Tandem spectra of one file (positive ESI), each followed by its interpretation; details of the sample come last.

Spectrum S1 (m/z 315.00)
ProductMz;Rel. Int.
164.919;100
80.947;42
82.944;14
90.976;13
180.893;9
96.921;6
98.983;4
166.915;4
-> Reads as inorganic or metal-containing ion. Estimated probability 0.80. RT 44 s.

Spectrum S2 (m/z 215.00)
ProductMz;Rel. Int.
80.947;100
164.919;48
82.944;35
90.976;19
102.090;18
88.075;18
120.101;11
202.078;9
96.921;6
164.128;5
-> Reads as inorganic or metal-containing ion. A better scan would help confirm this. Estimated probability 0.78. RT 44 s.

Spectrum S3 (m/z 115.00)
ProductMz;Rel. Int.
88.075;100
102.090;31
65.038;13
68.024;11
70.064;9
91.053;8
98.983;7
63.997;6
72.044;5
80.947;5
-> Reads as inorganic or metal-containing ion. A better scan would help confirm this. Estimated probability 0.78. RT 44 s.

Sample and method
Species named by the depositors: Water
Method: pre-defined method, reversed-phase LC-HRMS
Material: drinking water passive sampler extract
Accession: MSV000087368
